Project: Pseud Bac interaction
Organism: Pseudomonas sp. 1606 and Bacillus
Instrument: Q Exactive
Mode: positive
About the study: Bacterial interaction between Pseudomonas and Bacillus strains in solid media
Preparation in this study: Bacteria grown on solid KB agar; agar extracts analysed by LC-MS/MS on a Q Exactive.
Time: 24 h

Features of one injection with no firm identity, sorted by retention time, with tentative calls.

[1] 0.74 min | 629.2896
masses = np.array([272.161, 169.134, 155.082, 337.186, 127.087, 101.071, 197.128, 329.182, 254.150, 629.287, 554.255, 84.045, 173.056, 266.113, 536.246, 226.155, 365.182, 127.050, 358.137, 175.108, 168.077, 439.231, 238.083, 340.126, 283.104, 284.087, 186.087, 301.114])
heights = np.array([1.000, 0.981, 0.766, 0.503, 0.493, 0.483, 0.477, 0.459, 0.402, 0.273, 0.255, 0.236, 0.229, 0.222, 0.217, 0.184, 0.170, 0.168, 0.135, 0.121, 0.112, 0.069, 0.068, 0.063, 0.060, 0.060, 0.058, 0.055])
ion = ["C12H22N3O4+", "C9H17N2O+", "C7H11N2O2+", "", "C6H11N2O+", "C4H9N2O+", "C10H17N2O2+", "", "C12H20N3O3+", "C25H41N8O11+ precursor", "", "C4H6NO+", "", "C12H16N3O4+", "C23H34N7O8+ (C2H7NO3 lost)", "C11H20N3O2+", "", "C5H7N2O2+", "C13H20N5O7+", "C7H15N2O3+", "C7H10N3O2+", "C19H31N6O6+ (C6H10N2O5 lost)", "C10H12N3O4+", "C13H18N5O6+", "", "", "C7H12N3O3+", "C11H17N4O6+"]
Call: Likely formula C25H40N8O11 ([M+H]+, ion C25H41N8O11+). Estimated probability 0.82.
Possible structures for C25H40N8O11 [M+H]+ (probability): 17% CC(C)C(NC(=O)C1CCCN1C(=O)CNC(=O)C(CCC(N)=O)NC(=O)C(CC(=O)O)NC(=O)CN)C(=O)NCC(=O)O (in silico); 83% something else

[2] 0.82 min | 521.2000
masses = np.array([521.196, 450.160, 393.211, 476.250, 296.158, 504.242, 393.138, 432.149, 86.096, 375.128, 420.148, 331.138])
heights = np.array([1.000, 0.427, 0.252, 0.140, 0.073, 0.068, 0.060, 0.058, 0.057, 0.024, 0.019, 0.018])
ion = ["C20H30N6NaO9+ precursor", "C17H25N5NaO8+ (C3H5NO lost)", "C17H30N4NaO5+ (C3N2O4 lost)", "", "", "", "", "C17H23N5NaO7+ (C3H7NO2 lost)", "C5H12N+", "C15H20N4NaO6+ (C5H10N2O3 lost)", "C16H23N5NaO7+ (C4H7NO2 lost)", ""]
Call: Likely formula C20H30N6O9 ([M+Na]+, ion C20H30N6NaO9+). Estimated probability 0.85.

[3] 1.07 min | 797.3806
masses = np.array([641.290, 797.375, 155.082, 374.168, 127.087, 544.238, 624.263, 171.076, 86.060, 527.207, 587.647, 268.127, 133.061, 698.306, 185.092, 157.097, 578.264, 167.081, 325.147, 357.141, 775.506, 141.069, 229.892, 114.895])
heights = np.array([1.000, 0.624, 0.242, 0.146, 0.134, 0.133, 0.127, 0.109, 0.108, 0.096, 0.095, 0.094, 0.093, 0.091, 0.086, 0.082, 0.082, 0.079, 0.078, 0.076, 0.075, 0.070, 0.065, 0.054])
ion = ["C26H41N8O11+ (C7H12N2O2 lost)", "C33H53N10O13+ precursor", "C7H11N2O2+", "", "C6H11N2O+", "", "C26H38N7O11+ (C7H15N3O2 lost)", "C7H11N2O3+", "C4H8NO+", "", "", "", "C4H9N2O3+", "", "C8H13N2O3+", "C7H13N2O2+", "", "C8H11N2O2+", "", "", "", "", "", ""]
Call: Ion formula probably C33H53N10O13+. Estimated probability 0.57.
Possible structures for C33H52N10O13 [M+H]+ (probability): 13% CC(C)C(N)C(=O)NCC(=O)N1CCCC1C(=O)N1CC(O)CC1C(=O)NCC(=O)N1CCCC1C(=O)NC(CO)C(=O)NCC(=O)NC(CC(N)=O)C(=O)O (in silico); 87% something else

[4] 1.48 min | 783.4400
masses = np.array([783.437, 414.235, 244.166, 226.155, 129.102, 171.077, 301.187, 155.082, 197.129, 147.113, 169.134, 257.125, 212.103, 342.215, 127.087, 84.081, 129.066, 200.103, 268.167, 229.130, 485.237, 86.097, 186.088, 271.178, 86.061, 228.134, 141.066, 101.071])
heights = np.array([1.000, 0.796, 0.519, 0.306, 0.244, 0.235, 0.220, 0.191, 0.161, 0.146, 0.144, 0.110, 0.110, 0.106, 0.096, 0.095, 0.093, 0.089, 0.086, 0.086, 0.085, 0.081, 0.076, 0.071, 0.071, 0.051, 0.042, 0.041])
ion = ["C34H59N10O11+ precursor", "", "C11H22N3O3+", "C11H20N3O2+", "C6H13N2O+", "C7H11N2O3+", "C13H25N4O4+", "C7H11N2O2+", "C10H17N2O2+", "C6H15N2O2+", "C9H17N2O+", "C10H17N4O4+", "C9H14N3O3+", "", "C6H11N2O+", "C5H10N+", "C5H9N2O2+", "C8H14N3O3+", "", "C9H17N4O3+", "", "C5H12N+", "C7H12N3O3+", "", "C4H8NO+", "C10H18N3O3+", "C6H9N2O2+", "C4H9N2O+"]
Call: Ion formula probably C34H59N10O11+. Estimated probability 0.50.

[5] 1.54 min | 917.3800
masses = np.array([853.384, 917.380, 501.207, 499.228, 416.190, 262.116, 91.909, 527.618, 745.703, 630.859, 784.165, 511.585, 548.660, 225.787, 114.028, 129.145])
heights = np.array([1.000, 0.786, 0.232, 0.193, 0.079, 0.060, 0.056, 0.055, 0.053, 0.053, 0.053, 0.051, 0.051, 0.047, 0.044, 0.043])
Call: [M+Na]+ of C38H58N10O13S; a weak lead is CSCCC(NC(=O)C1CCCN1C(=O)CNC(=O)C1CC(O)CN1C(=O)C1CCCN1C(=O)CNC(=O)C1CC(O)CN1C(=O)C1CCCN1C(=O)CN)C(=O)NCC(=O)O or something close to it. This ion alone may not settle the call. Estimated probability 0.51.

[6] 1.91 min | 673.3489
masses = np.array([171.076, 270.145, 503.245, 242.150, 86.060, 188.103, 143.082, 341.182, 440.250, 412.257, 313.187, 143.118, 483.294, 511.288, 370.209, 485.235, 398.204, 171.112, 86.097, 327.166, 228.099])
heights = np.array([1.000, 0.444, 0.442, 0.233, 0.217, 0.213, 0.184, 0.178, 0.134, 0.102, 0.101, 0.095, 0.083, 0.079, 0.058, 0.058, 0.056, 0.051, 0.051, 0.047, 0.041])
ion = ["C7H11N2O3+", "C12H20N3O4+", "C20H35N6O9+ (C8H14N2O2 lost)", "C11H20N3O3+", "C4H8NO+", "C7H14N3O3+", "C6H11N2O2+", "C15H25N4O5+", "", "C19H34N5O5+", "", "C7H15N2O+", "", "", "C16H28N5O5+", "C20H33N6O8+ (C8H16N2O3 lost)", "", "", "C5H12N+", "", ""]
Call: Likely formula C28H48N8O11 ([M+H]+, ion C28H49N8O11+). A better scan would help confirm this. Estimated probability 0.87.

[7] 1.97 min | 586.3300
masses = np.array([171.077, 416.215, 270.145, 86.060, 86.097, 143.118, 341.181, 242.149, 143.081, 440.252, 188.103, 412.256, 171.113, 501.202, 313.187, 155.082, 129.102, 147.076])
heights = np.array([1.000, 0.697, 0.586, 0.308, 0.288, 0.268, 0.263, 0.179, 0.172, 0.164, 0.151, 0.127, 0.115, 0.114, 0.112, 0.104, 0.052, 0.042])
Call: By mass alone: 171.113 C8H15N2O2+, 171.077 C7H11N2O3+, 155.082 C7H11N2O2+, 143.118 C7H15N2O+, 143.081 C6H11N2O2+, 129.102 C6H13N2O+, 86.097 C5H12N+, 86.060 C4H8NO+. Often a marker: 86.097 (leucine or isoleucine immonium); isomers are possible. No formula scored well. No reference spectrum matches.

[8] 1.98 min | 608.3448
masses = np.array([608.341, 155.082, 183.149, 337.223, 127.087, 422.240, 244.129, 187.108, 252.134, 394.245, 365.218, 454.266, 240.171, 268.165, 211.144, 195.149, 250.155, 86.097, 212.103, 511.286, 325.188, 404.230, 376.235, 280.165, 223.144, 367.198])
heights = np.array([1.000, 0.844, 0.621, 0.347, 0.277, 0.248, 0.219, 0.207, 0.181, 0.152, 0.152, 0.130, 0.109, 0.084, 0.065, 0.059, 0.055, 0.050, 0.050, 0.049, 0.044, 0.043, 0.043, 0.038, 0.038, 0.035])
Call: By mass alone: 155.082 C7H11N2O2+, 127.087 C6H11N2O+, 86.097 C5H12N+. Ranked ion formulas (unconfirmed): C33H46N5O6+ (score 0.43, explains 97%). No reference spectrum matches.

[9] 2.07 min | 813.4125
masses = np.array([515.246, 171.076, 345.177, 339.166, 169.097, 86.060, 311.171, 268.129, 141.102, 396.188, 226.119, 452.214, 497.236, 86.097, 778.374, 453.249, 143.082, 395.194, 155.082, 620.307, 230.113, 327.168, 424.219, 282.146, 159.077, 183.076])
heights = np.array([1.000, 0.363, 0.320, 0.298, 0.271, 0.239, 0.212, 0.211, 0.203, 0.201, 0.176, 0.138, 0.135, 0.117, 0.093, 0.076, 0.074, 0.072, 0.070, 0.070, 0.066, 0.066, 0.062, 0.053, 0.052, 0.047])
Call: By mass alone: 171.076 C7H11N2O3+, 169.097 C8H13N2O2+, 159.077 C6H11N2O3+, 155.082 C7H11N2O2+, 143.082 C6H11N2O2+, 141.102 C7H13N2O+, 86.097 C5H12N+, 86.060 C4H8NO+. No formula scored well. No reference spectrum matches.

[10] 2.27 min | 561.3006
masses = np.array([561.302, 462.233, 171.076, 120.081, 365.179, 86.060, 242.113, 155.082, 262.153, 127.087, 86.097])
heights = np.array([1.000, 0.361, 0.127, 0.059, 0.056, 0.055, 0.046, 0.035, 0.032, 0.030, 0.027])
ion = ["C25H42N6NaO7+ precursor", "C20H33N5NaO6+ (C5H9NO lost)", "C7H11N2O3+", "C8H10N+", "", "C4H8NO+", "C10H16N3O4+", "C7H11N2O2+", "C12H21N3NaO2+", "C6H11N2O+", "C5H12N+"]
Call: Likely formula C25H42N6O7 ([M+Na]+, ion C25H42N6NaO7+). Class: Polypeptides. A better scan would help confirm this. Estimated probability 0.89.
Possible structures for C25H42N6O7 [M+Na]+ (probability): 10% CCC(C)C(NC(=O)C1CCCN1C(=O)CN)C(=O)NCC(=O)N1CCCC1C(=O)NC(C(=O)O)C(C)C; 90% something else

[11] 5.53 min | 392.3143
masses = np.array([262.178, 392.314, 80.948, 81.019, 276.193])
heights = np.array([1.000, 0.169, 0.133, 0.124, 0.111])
ion = ["C14H25NNaO2+ (C8H18O lost)", "C22H43NNaO3+ precursor", "", "", "C15H27NNaO2+ (C7H16O lost)"]
Call: Likely the lipid FA 18:1 amide of diethanolamine (C22H43NO3, [M+Na]+). This ion alone may not settle the call. Estimated probability 0.75.

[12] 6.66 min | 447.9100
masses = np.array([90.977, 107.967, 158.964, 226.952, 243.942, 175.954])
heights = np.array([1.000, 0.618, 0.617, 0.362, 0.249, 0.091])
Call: Likely inorganic or metal-containing ion. Estimated probability 0.80.

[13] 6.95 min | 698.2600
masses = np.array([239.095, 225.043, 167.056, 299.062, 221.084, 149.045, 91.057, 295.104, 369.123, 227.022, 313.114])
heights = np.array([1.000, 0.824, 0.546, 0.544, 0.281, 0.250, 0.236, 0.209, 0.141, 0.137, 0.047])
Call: Likely siloxane background ion. Estimated probability 0.95.

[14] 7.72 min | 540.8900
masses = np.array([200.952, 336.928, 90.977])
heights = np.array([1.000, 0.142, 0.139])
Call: Likely inorganic or metal-containing ion. Estimated probability 0.80.
